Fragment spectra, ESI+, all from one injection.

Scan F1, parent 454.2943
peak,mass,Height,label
1,200.1073,26,C13H14NO+
2,188.1064,36,C12H14NO+
3,170.0954,28,C12H12N+
4,148.0385,100,
5,147.1161,61,C11H15+
6,135.1158,28,C10H15+
7,133.1010,36,C10H13+
8,120.0434,80,
9,119.0838,32,
10,93.0692,25,C7H9+
11,71.0503,25,
12,69.0324,27,C4H5O+
13,43.0531,41,
14,43.0167,37,
Annotation: Best ion formula, uncertain: C28H40NO4+. Estimated probability 0.80. RT = 14.1 min

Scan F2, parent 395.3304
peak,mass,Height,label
1,251.1909,5,
2,199.1462,5,
3,169.1009,12,C13H13+
4,157.1024,5,
5,155.0869,8,
6,129.0686,12,C10H9+
7,119.0856,14,C9H11+
8,83.0857,17,C6H11+
9,81.0693,8,C6H9+
10,69.0693,100,C5H9+
11,57.0701,39,C4H9+
12,55.0536,10,C4H7+
13,43.0549,7,C3H7+
14,41.0378,24,C3H5+
Annotation: Ion C28H43O+, likely [M+H]+ of C28H42O; structure open. Estimated probability 0.77. RT = 14.0 min.
Chance of each structure: CC(C)C(C)C=CC(C)C1CC=C2C3=C(CCC21C)C1(C)CCC(O)CC1=CC3 as [M+H]+ 30%; Cc1c2c(cc3c1CCC1(C)C3CCC1C(C)C=CC(C)C(C)C)CC(O)CC2 as [M+H]+ 8%; Cerevisterol, CC(C)C(C)C=CC(C)C1CCC2C3=CC(O)C4(O)CC(O)CCC4(C)C3CCC21C as [M+H-2H2O]+ 5%; not listed 57%

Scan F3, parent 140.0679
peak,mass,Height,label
1,96.0779,61,C4H11NNa+ (loss of CO2)
2,81.0926,2,
3,81.0548,100,
4,69.0327,14,C4H5O+ (loss of CH6NNaO)
5,55.0530,12,
6,53.0660,2,
7,53.0375,60,C4H5+ (loss of CH6NNaO2)
8,42.0329,37,C2H4N+ (loss of C3H7NaO2)
Annotation: Ion C5H11NNaO2+, likely [M+Na]+ of C5H11NO2; structure open. A better scan would help confirm this. Estimated probability 0.71. RT = 13.7 min.
Chance of each structure for C5H11NO2 [M+Na]+: Isovaline, CCC(C)(N)C(=O)O 30%; not listed 70%

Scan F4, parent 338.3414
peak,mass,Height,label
1,338.3418,100,C22H44NO+ precursor
2,321.3150,42,C22H41O+ (loss of NH3)
3,303.3039,12,C22H39+ (loss of H2O + NH3)
4,261.2578,8,C19H33+ (loss of C3H11NO)
5,251.2349,6,
6,177.1623,11,C13H21+ (loss of C9H23NO)
7,153.1264,8,C10H17O+ (loss of C12H27N)
8,142.1231,6,C8H16NO+ (loss of C14H28)
9,139.1089,6,
10,135.1146,7,
11,128.1034,12,
12,114.0913,7,C6H12NO+
13,109.1015,6,C8H13+
14,86.0602,6,C4H8NO+
Annotation: A weak lead: FA 22:1 amide, C22H43NO, [M+H]+. Estimated probability 0.56. RT = 14.2 min

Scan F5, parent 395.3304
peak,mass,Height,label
1,225.1622,5,
2,213.1644,4,
3,169.1004,8,C13H13+
4,157.1013,6,C12H13+
5,155.0852,5,C12H11+
6,143.0857,5,C11H11+
7,95.0845,4,C7H11+
8,83.0847,26,C6H11+
9,81.0696,15,C6H9+
10,79.0534,4,C6H7+
11,69.0693,100,C5H9+
12,57.0696,41,C4H9+
13,55.0532,14,C4H7+
14,41.0377,23,C3H5+
Annotation: Ion C28H43O+, likely [M+H]+ of C28H42O; structure open. Estimated probability 0.79. RT = 14.0 min.
Chance of each structure: CC(C)C(C)C=CC(C)C1CC=C2C3=C(CCC21C)C1(C)CCC(O)CC1=CC3 as [M+H]+ 30%; Cc1c2c(cc3c1CCC1(C)C3CCC1C(C)C=CC(C)C(C)C)CC(O)CC2 as [M+H]+ 8%; Cerevisterol, CC(C)C(C)C=CC(C)C1CCC2C3=CC(O)C4(O)CC(O)CCC4(C)C3CCC21C as [M+H-2H2O]+ 5%; not listed 57%

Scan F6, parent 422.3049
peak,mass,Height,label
1,422.3047,32,C28H40NO2+ precursor
2,271.2429,10,
3,259.2413,22,C19H31+ (loss of C9H9NO2)
4,246.9566,4,
5,242.1553,5,
6,215.1791,11,C16H23+
7,203.1802,7,
8,177.1623,7,
9,149.1326,6,C11H17+
10,146.0604,100,C9H8NO+
11,133.1012,6,C10H13+
12,130.0655,20,C9H8N+
13,128.0498,7,C9H6N+
14,69.0698,7,C5H9+
Annotation: Ion C28H40NO2+, likely [M+H]+ of C28H39NO2; structure open. Estimated probability 0.71. RT = 13.8 min

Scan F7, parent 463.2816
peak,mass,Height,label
1,463.2804,19,C28H40NaO4+ precursor
2,355.2254,100,C23H31O3+ (loss of C5H9NaO)
3,248.1245,3,
4,248.0933,24,
5,159.0055,12,C7H4NaO3+
Annotation: Best ion formula, uncertain: C28H40NaO4+. A better scan would help confirm this. Estimated probability 0.79. RT = 14.1 min.
Chance of each structure for C28H40O4 [M+Na]+: Jiangxienone, CC(C)C(C)C=CC(C)C1CCC2C(=CC(=O)OC3(C)CCC=CC3=O)C(=O)CCC21C 31%; not listed 69%

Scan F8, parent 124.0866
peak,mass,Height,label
1,95.8644,3,
2,83.0585,2,
3,67.0542,12,C5H7+ (loss of CH3N3)
4,66.0339,13,C4H4N+ (loss of C2H6N2)
5,43.0279,3,
6,42.0539,3,
7,42.0328,100,C2H4N+ (loss of C4H6N2)
Annotation: Ion C6H10N3+, likely [M+H]+ of C6H9N3; structure open. A better scan would help confirm this. Estimated probability 0.93. RT = 14.1 min.
Chance of each structure for C6H9N3 [M+H]+: 2,4,6-trimethyl-1,3,5-triazine, Cc1nc(C)nc(C)n1 14%; Cyanomethine, Cc1cc(N)nc(C)n1 8%; 2,5-dimethylpyrimidin-4-amine, Cc1ncc(C)c(N)n1 3%; not listed 75%

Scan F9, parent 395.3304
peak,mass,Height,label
1,395.3286,10,C28H43O+ precursor
2,377.3159,7,
3,293.2276,8,
4,271.2117,16,
5,253.1908,25,
6,251.1791,17,C19H23+ (loss of C9H20O)
7,225.1607,12,
8,211.1479,12,C16H19+ (loss of C12H24O)
9,135.1168,13,C10H15+
10,107.0842,7,
11,83.0850,42,C6H11+
12,69.0695,100,C5H9+
13,57.0681,19,
14,43.0530,8,
Annotation: Ion C28H43O+, likely [M+H]+ of C28H42O; structure open. A better scan would help confirm this. Estimated probability 0.75. RT = 14.0 min.
Chance of each structure: CC(C)C(C)C=CC(C)C1CC=C2C3=C(CCC21C)C1(C)CCC(O)CC1=CC3 as [M+H]+ 26%; Cc1c2c(cc3c1CCC1(C)C3CCC1C(C)C=CC(C)C(C)C)CC(O)CC2 as [M+H]+ 7%; Cerevisterol, CC(C)C(C)C=CC(C)C1CCC2C3=CC(O)C4(O)CC(O)CCC4(C)C3CCC21C as [M+H-2H2O]+ 4%; not listed 63%

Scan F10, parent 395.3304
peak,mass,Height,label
1,211.1473,5,C16H19+ (loss of C12H24O)
2,169.1016,8,C13H13+
3,157.1000,8,C12H13+
4,143.0861,6,C11H11+
5,123.1152,5,
6,109.1017,11,C8H13+
7,95.0847,11,C7H11+
8,83.0843,7,
9,81.0698,11,C6H9+
10,69.0695,100,C5H9+
11,57.0695,28,C4H9+
12,55.0541,14,C4H7+
13,43.0529,6,
14,41.0378,16,C3H5+
Annotation: Ion C28H43O+, likely [M+H]+ of C28H42O; structure open. Estimated probability 0.79. RT = 14.0 min.
Chance of each structure: CC(C)C(C)C=CC(C)C1CC=C2C3=C(CCC21C)C1(C)CCC(O)CC1=CC3 as [M+H]+ 30%; Cc1c2c(cc3c1CCC1(C)C3CCC1C(C)C=CC(C)C(C)C)CC(O)CC2 as [M+H]+ 8%; Cerevisterol, CC(C)C(C)C=CC(C)C1CCC2C3=CC(O)C4(O)CC(O)CCC4(C)C3CCC21C as [M+H-2H2O]+ 5%; not listed 57%

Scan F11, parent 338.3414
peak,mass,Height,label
1,303.3047,35,C22H39+ (loss of H2O + NH3)
2,156.1351,32,
3,149.1296,40,
4,114.0914,49,C6H12NO+
5,111.1170,32,C8H15+
6,111.0803,63,C7H11O+
7,97.0996,41,
8,97.0625,29,
9,95.0853,50,C7H11+
10,83.0845,57,C6H11+
11,71.0841,96,
12,69.0690,56,C5H9+
13,57.0696,38,C4H9+
14,43.0535,100,C3H7+
Annotation: A weak lead: FA 22:1 amide, C22H43NO, [M+H]+. Estimated probability 0.57. RT = 14.2 min

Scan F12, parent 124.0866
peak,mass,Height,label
1,109.0508,9,
2,83.0600,10,C4H7N2+ (loss of C2H3N)
3,77.0718,1,
4,77.0375,19,
5,66.0335,16,C4H4N+ (loss of C2H6N2)
6,42.0656,2,
7,42.0330,100,C2H4N+ (loss of C4H6N2)
8,41.0252,3,
Annotation: Ion C6H10N3+, likely [M+H]+ of C6H9N3; structure open. Estimated probability 0.83. RT = 14.2 min.
Chance of each structure for C6H9N3 [M+H]+: 2,4,6-trimethyl-1,3,5-triazine, Cc1nc(C)nc(C)n1 31%; not listed 69%

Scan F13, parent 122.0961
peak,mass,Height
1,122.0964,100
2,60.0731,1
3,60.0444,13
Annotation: Composition C8H12N+; not identified further. A better scan would help confirm this. RT = 13.7 min

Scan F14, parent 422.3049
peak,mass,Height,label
1,422.3049,24,C28H40NO2+ precursor
2,404.2943,22,C28H38NO+ (loss of H2O)
3,271.2428,15,
4,260.2462,5,
5,259.2419,15,C19H31+ (loss of C9H9NO2)
6,240.1379,10,C16H18NO+ (loss of C12H22O)
7,215.1802,7,
8,203.1796,9,C15H23+
9,173.1328,5,C13H17+
10,160.1127,5,C11H14N+
11,149.1324,5,C11H17+
12,146.0600,100,C9H8NO+
13,109.0990,6,
14,95.0850,5,C7H11+
Annotation: Ion C28H40NO2+, likely [M+H]+ of C28H39NO2; structure open. Estimated probability 0.77. RT = 13.8 min

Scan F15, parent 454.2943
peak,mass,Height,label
1,454.2960,31,C28H40NO4+ precursor
2,427.3046,22,
3,204.1023,21,C12H14NO2+
4,202.1217,21,C13H16NO+
5,187.1493,21,
6,148.0384,100,C8H6NO2+
7,121.0994,44,
8,120.0803,22,C8H10N+
9,120.0439,30,C7H6NO+
10,109.0996,38,
11,107.0855,30,C8H11+
12,71.0479,25,
13,69.0689,20,C5H9+
14,43.0536,50,C3H7+
Annotation: Best ion formula, uncertain: C28H40NO4+. Estimated probability 0.84. RT = 14.1 min

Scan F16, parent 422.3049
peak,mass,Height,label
1,272.2506,3,
2,271.2393,20,
3,240.1404,7,
4,233.7438,3,
5,149.1326,14,C11H17+
6,147.1157,6,C11H15+
7,146.0934,2,
8,146.0594,100,C9H8NO+
9,133.1015,5,C10H13+
10,130.0641,14,C9H8N+
11,128.0482,12,C9H6N+
12,105.0703,5,C8H9+
13,81.0691,21,C6H9+
14,69.0699,8,C5H9+
Annotation: Best ion formula, uncertain: C28H40NO2+. Estimated probability 0.84. RT = 13.9 min

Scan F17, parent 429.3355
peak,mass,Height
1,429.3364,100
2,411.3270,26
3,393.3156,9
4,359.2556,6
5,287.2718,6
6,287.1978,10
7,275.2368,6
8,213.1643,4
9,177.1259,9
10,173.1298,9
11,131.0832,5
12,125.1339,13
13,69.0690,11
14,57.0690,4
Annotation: Composition C28H45O3+; not identified further. RT = 14.0 min

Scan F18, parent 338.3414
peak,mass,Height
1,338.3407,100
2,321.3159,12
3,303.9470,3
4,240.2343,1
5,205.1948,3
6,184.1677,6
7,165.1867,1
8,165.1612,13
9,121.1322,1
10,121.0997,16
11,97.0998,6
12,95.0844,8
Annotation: Best ion formula, uncertain: C22H44NO+. RT = 14.2 min

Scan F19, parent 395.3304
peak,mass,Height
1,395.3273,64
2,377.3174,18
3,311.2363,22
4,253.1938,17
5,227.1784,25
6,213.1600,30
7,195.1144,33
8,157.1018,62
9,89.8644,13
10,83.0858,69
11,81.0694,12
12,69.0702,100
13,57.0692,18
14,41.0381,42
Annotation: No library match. No confident formula. Low-mass fragments fit 83.0858 C6H11+, 81.0694 C6H9+, 69.0702 C5H9+, 57.0692 C4H9+, 41.0381 C3H5+. RT = 14.1 min

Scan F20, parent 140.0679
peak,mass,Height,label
1,91.1003,3,
2,91.0544,93,
3,77.0386,20,
4,65.0385,61,C5H5+ (loss of H6NNaO2)
5,53.0383,100,C4H5+ (loss of CH6NNaO2)
Annotation: Ion C5H11NNaO2+, likely [M+Na]+ of C5H11NO2; structure open. A better scan would help confirm this. Estimated probability 0.73. RT = 14.1 min.
Chance of each structure for C5H11NO2 [M+Na]+: VALINE, CC(C)C(N)C(=O)O 35%; Isovaline, CCC(C)(N)C(=O)O 9%; CNC(C)(C)C(=O)O 4%; not listed 52%

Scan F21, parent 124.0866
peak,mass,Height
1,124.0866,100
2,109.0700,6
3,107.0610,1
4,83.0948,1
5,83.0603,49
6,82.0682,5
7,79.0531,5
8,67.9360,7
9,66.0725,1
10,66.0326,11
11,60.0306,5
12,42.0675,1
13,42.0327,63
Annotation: Composition C6H10N3+; not identified further. A better scan would help confirm this. RT = 13.8 min

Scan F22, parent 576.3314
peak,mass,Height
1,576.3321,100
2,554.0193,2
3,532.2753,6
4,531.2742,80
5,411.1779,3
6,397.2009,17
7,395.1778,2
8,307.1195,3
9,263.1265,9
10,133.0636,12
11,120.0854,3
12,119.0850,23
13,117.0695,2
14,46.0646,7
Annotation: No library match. No confident formula. Mass differences fit C2H7N to 531.2742. Low-mass fragments fit 119.0850 C9H11+, 46.0646 C2H8N+. RT = 13.9 min

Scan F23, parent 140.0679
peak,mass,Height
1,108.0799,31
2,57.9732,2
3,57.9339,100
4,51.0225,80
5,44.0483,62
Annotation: Best ion formula, uncertain: C5H11NNaO2+. A better scan would help confirm this. RT = 13.9 min

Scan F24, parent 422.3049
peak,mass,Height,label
1,422.3059,17,C28H40NO2+ precursor
2,404.2939,11,C28H38NO+ (loss of H2O)
3,404.1580,3,
4,362.2474,2,
5,294.1826,2,
6,271.2439,3,
7,260.2471,2,
8,259.2434,7,
9,240.1325,5,
10,201.1649,11,
11,177.1617,5,
12,149.1317,16,C11H17+
13,146.0600,100,C9H8NO+
14,119.0854,2,
Annotation: Ion C28H40NO2+, likely [M+H]+ of C28H39NO2; structure open. Estimated probability 0.82. RT = 13.9 min

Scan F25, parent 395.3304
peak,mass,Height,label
1,237.1626,30,C18H21+ (loss of C10H22O)
2,197.1296,17,
3,183.1163,90,C14H15+
4,181.1028,25,
5,175.1110,23,C12H15O+
6,171.1191,32,
7,168.0903,24,
8,154.0771,17,C12H10+•
9,142.0754,17,
10,93.0691,25,C7H9+
11,69.0682,100,
12,67.0538,60,C5H7+
13,55.0537,23,C4H7+
14,43.0537,36,C3H7+
Annotation: Composition C28H43O+; not identified further. Class: Steroids and steroid derivatives. A better scan would help confirm this. Estimated probability 0.93. RT = 14.1 min.
Chance of each structure: dehydroergosterol, CC(C)C(C)C=CC(C)C1CCC2C3=CC=C4CC(O)CCC4(C)C3=CCC21C as [M+H]+ 22%; Cerevisterol, CC(C)C(C)C=CC(C)C1CCC2C3=CC(O)C4(O)CC(O)CCC4(C)C3CCC21C as [M+H-2H2O]+ 5%; 5,6-Epoxyergosterol, CC(C)C(C)C=CC(C)C1CCC2C3=CC4OC45CC(O)CCC5(C)C3CCC21C as [M+H-H2O]+ 5%; CC(C)C(C)C=CC(C)C1CCC2C3=C(C(O)CC21C)C1(C)CCC(O)CC1=CC3 as [M+H-H2O]+ 4%; not listed 64%

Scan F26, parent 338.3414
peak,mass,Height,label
1,149.1318,29,C11H17+ (loss of C11H27NO)
2,125.0950,24,C8H13O+
3,121.0995,36,
4,113.0943,20,
5,109.0998,43,
6,100.0746,67,C5H10NO+
7,97.1011,45,C7H13+
8,93.0695,26,C7H9+
9,85.1003,33,C6H13+
10,83.0843,55,
11,81.0697,24,C6H9+
12,71.0846,34,C5H11+
13,69.0696,47,C5H9+
14,57.0694,100,C4H9+
Annotation: A weak lead: FA 22:1 amide, C22H43NO, [M+H]+. Estimated probability 0.56. RT = 14.2 min

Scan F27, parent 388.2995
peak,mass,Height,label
1,208.1098,8,
2,196.1051,6,
3,184.1116,16,C13H14N+
4,182.0956,100,C13H12N+
5,173.1324,5,C13H17+
6,167.0725,19,C12H9N+•
7,149.1295,7,
8,144.0803,14,C10H10N+
9,130.0655,14,C9H8N+
10,123.1152,7,
11,122.1043,8,
12,95.0855,15,C7H11+
13,81.0691,15,C6H9+
14,43.0536,10,C3H7+
Annotation: Best ion formula, uncertain: C28H38N+. Estimated probability 0.55. RT = 13.8 min

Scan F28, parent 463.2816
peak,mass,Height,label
1,463.2827,100,C28H40NaO4+ precursor
2,461.0357,1,
3,460.8368,2,
4,460.6882,1,
5,355.2236,13,C21H32NaO3+ (loss of C7H8O)
6,133.9568,3,
7,128.1081,5,
Annotation: Best ion formula, uncertain: C28H40NaO4+. Estimated probability 0.71. RT = 13.7 min.
Chance of each structure for C28H40O4 [M+Na]+: Jiangxienone, CC(C)C(C)C=CC(C)C1CCC2C(=CC(=O)OC3(C)CCC=CC3=O)C(=O)CCC21C 11%; not listed 89%

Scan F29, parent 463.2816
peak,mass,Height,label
1,463.2809,46,C28H40NaO4+ precursor
2,358.9533,2,
3,355.3212,2,
4,355.2244,100,
5,353.3515,6,
6,321.1428,13,
7,295.8089,3,
8,278.8027,9,
9,233.0469,3,
10,139.0040,16,
11,131.0456,9,C7H8NaO+
12,100.8781,4,
Annotation: Best ion formula, uncertain: C28H40NaO4+. Estimated probability 0.55. RT = 13.9 min.
Chance of each structure for C28H40O4 [M+Na]+: Jiangxienone, CC(C)C(C)C=CC(C)C1CCC2C(=CC(=O)OC3(C)CCC=CC3=O)C(=O)CCC21C 39%; not listed 61%

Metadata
Species: Aspergillus section Flavi
Acquired on: Agilent Quadrupole Time-of-Flight LC/MS
Time: 7 days
Extract: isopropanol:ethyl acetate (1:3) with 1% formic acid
Medium: Czapek yeast agar (CYA)
Material: agar culture plugs
Title: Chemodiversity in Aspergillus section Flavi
